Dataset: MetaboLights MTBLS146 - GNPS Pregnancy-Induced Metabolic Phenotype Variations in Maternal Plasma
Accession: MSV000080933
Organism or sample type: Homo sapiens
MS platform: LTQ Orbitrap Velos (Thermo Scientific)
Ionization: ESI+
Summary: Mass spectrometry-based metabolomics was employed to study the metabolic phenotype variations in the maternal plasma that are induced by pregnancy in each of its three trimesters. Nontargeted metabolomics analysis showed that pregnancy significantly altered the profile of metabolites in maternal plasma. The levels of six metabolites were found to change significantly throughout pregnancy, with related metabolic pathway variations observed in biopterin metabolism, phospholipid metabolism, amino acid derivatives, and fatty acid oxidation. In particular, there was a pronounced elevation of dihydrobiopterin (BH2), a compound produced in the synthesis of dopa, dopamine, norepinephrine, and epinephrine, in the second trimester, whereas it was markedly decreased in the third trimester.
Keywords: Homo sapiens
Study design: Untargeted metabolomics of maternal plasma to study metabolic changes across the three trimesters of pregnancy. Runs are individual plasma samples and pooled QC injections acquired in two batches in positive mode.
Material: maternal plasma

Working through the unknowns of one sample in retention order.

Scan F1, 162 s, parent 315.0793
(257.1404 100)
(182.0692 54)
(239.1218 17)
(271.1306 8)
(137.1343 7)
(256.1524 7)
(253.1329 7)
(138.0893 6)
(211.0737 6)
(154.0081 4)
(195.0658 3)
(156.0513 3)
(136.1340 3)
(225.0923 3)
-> Composition C10H16N2NaO8+; not identified further. This scan alone may not settle the call. Much of the strong signal is not assigned to this ion.

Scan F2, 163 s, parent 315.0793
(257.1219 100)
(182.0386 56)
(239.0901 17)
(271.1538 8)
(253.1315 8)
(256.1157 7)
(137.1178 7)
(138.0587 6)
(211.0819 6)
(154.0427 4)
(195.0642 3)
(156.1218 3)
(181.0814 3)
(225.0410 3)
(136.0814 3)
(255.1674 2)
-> Best ion formula, uncertain: C10H16N2NaO8+. This scan alone may not settle the call. Much of the strong signal is not assigned to this ion.

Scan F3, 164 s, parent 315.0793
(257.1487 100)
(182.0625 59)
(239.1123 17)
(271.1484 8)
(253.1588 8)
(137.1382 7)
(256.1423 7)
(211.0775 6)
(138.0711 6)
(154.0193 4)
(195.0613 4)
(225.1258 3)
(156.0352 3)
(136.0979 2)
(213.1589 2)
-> Best ion formula, uncertain: C10H16N2NaO8+. This scan alone may not settle the call. Much of the strong signal is not assigned to this ion.

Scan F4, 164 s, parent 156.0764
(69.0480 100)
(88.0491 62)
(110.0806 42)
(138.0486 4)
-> Likely formula C6H9N3O2 ([M+H]+, ion C6H10N3O2+). Much of the strong signal is not assigned to this ion.

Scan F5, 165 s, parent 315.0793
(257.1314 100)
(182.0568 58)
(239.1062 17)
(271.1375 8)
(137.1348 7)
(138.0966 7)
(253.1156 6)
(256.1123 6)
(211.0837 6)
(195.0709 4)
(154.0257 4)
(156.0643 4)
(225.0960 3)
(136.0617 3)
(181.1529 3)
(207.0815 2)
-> Best ion formula, uncertain: C10H16N2NaO8+. This scan alone may not settle the call. Much of the strong signal is not assigned to this ion.

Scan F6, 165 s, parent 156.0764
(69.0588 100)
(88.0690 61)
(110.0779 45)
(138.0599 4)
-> Best ion formula, uncertain: C6H10N3O2+. This scan alone may not settle the call. Much of the strong signal is not assigned to this ion.

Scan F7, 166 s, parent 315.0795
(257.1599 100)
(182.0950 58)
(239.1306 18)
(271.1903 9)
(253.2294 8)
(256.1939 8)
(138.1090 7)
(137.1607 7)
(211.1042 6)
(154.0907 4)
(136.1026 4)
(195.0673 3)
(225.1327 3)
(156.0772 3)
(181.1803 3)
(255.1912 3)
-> Best ion formula, uncertain: C10H16N2NaO8+. This scan alone may not settle the call. Much of the strong signal is not assigned to this ion.

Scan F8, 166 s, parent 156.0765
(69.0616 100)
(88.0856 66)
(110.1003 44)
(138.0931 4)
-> Best ion formula, uncertain: C6H10N3O2+. Much of the strong signal is not assigned to this ion.

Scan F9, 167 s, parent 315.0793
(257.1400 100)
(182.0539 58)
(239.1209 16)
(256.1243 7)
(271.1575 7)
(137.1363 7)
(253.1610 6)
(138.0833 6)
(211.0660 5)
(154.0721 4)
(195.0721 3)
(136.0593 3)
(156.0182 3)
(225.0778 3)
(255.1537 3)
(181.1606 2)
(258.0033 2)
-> Best ion formula, uncertain: C10H16N2NaO8+. This scan alone may not settle the call. Much of the strong signal is not assigned to this ion.

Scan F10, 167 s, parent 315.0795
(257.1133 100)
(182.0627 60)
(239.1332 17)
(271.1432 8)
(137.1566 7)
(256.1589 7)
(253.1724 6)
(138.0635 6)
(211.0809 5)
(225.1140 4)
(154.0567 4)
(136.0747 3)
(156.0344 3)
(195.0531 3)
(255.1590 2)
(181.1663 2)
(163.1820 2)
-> Composition C10H16N2NaO8+; not identified further. This scan alone may not settle the call. Much of the strong signal is not assigned to this ion.

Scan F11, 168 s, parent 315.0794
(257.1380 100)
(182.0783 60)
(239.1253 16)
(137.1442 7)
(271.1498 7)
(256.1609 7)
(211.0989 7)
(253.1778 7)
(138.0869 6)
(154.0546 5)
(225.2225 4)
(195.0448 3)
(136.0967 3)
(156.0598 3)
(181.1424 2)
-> Best ion formula, uncertain: C10H16N2NaO8+. This scan alone may not settle the call. Much of the strong signal is not assigned to this ion.

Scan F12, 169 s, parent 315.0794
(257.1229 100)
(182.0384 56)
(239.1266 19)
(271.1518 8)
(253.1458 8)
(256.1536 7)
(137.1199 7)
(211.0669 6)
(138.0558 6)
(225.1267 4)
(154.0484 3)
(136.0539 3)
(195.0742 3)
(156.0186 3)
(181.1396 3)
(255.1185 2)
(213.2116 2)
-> Best ion formula, uncertain: C10H16N2NaO8+. This scan alone may not settle the call. Much of the strong signal is not assigned to this ion.

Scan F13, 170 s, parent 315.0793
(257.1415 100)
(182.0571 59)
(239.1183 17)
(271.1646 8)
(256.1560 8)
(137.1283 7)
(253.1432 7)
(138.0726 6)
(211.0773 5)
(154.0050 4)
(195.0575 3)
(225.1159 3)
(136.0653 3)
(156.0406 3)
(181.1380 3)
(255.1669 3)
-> Best ion formula, uncertain: C10H16N2NaO8+. This scan alone may not settle the call. Much of the strong signal is not assigned to this ion.

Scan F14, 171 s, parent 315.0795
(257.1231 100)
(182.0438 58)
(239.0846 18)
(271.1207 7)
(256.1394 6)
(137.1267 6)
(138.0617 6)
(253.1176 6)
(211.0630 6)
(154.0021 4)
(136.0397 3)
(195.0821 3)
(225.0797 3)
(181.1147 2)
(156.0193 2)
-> Best ion formula, uncertain: C10H16N2NaO8+. This scan alone may not settle the call. Much of the strong signal is not assigned to this ion.

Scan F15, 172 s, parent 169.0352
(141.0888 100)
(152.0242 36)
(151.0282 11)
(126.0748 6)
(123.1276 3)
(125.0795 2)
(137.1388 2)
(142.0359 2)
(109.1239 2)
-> Best ion formula, uncertain: C5H5N4O3+. This scan alone may not settle the call. Much of the strong signal is not assigned to this ion.

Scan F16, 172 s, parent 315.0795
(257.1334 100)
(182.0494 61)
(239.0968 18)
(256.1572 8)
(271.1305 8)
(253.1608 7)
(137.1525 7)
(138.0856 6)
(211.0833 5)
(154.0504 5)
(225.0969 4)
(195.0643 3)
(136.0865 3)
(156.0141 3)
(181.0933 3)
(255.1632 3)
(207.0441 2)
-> Composition C10H16N2NaO8+; not identified further. This scan alone may not settle the call. Much of the strong signal is not assigned to this ion.

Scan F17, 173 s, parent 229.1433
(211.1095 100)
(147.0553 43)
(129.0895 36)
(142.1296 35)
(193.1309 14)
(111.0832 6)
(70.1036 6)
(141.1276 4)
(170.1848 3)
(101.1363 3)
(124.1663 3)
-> Composition C12H21O4+; not identified further. This scan alone may not settle the call. Much of the strong signal is not assigned to this ion.

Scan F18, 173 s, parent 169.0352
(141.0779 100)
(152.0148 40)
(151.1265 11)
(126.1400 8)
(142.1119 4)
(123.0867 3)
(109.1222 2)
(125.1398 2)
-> Best ion formula, uncertain: C5H5N4O3+. This scan alone may not settle the call. Much of the strong signal is not assigned to this ion.

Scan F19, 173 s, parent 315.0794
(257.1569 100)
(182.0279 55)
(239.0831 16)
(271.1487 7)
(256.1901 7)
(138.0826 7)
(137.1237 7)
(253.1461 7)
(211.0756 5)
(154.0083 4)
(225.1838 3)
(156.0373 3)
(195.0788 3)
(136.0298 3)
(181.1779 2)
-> Best ion formula, uncertain: C10H16N2NaO8+. This scan alone may not settle the call. Much of the strong signal is not assigned to this ion.
